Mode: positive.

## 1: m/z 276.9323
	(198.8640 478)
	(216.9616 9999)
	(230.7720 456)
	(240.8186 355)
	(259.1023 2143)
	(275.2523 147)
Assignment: Reads as inorganic or metal-containing ion. It comes off at 2424 s.

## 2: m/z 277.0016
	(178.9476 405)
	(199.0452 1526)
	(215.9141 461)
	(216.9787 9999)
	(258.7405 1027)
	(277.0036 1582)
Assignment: Reads as inorganic or metal-containing ion. It comes off at 2335 s.

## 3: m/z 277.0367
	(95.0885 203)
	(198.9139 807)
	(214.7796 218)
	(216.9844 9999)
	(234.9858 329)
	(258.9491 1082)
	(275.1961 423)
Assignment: Reads as inorganic or metal-containing ion. It comes off at 1955 s.

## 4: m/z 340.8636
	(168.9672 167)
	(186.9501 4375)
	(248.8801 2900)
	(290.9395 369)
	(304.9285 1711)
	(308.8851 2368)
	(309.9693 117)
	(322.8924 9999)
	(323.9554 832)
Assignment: Reads as inorganic or metal-containing ion. It comes off at 2033 s.

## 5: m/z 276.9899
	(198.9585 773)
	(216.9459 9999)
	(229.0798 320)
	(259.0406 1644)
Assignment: Reads as inorganic or metal-containing ion. It comes off at 2479 s.

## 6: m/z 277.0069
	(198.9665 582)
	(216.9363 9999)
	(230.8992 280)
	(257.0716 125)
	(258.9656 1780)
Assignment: Reads as inorganic or metal-containing ion. It comes off at 2461 s.

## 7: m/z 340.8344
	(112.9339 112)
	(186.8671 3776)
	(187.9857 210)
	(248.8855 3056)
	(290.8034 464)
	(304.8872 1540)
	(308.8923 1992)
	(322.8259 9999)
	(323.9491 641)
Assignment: Reads as inorganic or metal-containing ion. It comes off at 2025 s.

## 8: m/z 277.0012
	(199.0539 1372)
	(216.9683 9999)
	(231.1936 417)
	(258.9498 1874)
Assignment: Reads as inorganic or metal-containing ion. It comes off at 2384 s.

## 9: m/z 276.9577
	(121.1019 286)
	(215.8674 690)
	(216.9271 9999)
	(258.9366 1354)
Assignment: Reads as inorganic or metal-containing ion. It comes off at 2309 s.

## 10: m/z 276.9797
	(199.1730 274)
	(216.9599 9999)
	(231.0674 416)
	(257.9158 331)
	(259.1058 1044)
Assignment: Reads as inorganic or metal-containing ion. It comes off at 2316 s.

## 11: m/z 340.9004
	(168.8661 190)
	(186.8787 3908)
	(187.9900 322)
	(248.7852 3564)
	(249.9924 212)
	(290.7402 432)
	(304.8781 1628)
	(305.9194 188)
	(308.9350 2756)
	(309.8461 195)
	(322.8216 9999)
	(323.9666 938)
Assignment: Reads as inorganic or metal-containing ion. It comes off at 2019 s.

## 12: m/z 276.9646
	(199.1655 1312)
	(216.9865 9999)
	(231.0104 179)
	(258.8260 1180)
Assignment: Reads as inorganic or metal-containing ion. It comes off at 2364 s.

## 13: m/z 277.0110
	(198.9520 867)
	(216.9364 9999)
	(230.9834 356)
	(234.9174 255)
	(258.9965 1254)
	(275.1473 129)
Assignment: Reads as inorganic or metal-containing ion. It comes off at 2379 s.

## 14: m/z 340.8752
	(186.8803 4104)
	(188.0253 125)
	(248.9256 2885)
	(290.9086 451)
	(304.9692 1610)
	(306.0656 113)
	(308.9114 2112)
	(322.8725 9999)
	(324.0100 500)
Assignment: Reads as inorganic or metal-containing ion. It comes off at 2035 s.

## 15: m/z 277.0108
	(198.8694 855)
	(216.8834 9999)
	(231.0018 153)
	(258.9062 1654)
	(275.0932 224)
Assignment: Reads as inorganic or metal-containing ion. It comes off at 2468 s.

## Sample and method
Organism or sample type: Natranaeroarchaeum aerophilus
Instrument: LTQ XL
Study design: Intact polar lipids of halo(alkali)philic archaea from hypersaline lakes were profiled, one run per strain. The design is a survey of lipid composition across species, with no experimental treatment.
Run details: material: archaeal biomass lipid extract; setting: hypersaline lake isolate
Study: Lipidome of archaea From Hypersaline Lakes2
Tags: amylolytic natronoarchaea, sulfur-respiring haloarchaea, hypersaline lakes, lipids, archaea
